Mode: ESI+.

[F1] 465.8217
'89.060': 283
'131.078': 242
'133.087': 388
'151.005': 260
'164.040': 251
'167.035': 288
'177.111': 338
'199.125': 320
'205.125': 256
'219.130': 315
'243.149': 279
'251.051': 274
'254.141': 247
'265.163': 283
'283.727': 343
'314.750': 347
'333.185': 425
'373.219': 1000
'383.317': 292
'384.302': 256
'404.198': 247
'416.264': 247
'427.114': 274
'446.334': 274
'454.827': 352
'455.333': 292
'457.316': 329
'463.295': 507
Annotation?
By mass alone: 89.060 C4H9O2+. Often a marker: 89.060 (polyethylene glycol unit); isomers are possible. Observed at 401 s.

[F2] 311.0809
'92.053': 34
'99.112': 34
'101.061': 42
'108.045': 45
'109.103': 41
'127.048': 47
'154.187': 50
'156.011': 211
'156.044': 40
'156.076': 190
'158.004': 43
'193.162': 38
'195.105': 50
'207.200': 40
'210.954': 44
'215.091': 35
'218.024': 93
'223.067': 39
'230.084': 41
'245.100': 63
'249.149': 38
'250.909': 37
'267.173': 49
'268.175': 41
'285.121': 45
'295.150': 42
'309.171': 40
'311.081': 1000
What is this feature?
[M+H]+ of C12H14N4O4S; best candidate, uncertain: Sulfadimethoxine, COc1cc(NS(=O)(=O)c2ccc(N)cc2)nc(OC)n1. Observed at 214 s.

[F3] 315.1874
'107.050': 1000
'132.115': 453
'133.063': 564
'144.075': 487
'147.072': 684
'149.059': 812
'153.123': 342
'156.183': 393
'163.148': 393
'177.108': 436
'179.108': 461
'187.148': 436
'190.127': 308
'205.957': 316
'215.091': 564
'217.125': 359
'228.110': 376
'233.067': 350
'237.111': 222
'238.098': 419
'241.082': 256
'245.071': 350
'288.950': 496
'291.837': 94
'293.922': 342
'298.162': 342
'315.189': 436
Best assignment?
Losses from the precursor: NH3 to 298.162. By mass alone: 163.148 C12H19+, 107.050 C7H7O+. Observed at 199 s.

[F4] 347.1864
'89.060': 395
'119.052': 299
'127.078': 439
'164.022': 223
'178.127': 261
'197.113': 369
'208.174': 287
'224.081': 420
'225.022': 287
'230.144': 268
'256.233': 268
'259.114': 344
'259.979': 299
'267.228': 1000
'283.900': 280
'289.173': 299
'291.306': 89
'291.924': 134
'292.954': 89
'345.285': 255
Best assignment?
Losses from the precursor: SO3 to 267.228. By mass alone: 89.060 C4H9O2+. Often a marker: 89.060 (polyethylene glycol unit); isomers are possible. Observed at 352 s.

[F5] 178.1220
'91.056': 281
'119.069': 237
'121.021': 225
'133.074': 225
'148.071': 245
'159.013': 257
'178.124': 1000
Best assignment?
Best ion formula, uncertain: C11H16NO+. Observed at 465 s.

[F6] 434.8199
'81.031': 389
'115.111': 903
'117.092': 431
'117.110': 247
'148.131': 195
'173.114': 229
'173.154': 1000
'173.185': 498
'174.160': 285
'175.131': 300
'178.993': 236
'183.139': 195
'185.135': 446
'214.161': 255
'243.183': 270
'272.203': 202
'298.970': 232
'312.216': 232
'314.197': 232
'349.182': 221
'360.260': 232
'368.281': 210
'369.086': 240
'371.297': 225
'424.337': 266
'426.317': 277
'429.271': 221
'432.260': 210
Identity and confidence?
By mass alone: 174.160 C8H20N3O+, 117.092 C6H13O2+. Observed at 468 s.

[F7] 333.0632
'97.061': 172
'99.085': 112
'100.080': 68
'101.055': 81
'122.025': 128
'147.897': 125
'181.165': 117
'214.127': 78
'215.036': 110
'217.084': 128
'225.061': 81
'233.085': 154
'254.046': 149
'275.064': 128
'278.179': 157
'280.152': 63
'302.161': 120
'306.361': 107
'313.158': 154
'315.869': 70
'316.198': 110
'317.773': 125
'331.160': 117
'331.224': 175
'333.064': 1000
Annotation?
Composition C12H14N4NaO4S+; not identified further. This ion alone may not settle the call. Observed at 212 s.

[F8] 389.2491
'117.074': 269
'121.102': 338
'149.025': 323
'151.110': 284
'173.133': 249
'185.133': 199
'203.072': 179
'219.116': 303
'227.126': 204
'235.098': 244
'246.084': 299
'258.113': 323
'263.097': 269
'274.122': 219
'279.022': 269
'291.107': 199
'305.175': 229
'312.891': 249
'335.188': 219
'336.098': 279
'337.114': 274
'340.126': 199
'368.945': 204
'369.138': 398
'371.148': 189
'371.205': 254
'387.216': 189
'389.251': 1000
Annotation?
By mass alone: 173.133 C13H17+, 121.102 C9H13+. Observed at 229 s.

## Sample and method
Species: Homo sapiens
Mass spectrometer: maXis
This injection: clinical group: healthy; time: week 6; method: C18 positive ESI, maXis Q-TOF; treatment: common beauty products applied; material: skin swab, Armpit
Study: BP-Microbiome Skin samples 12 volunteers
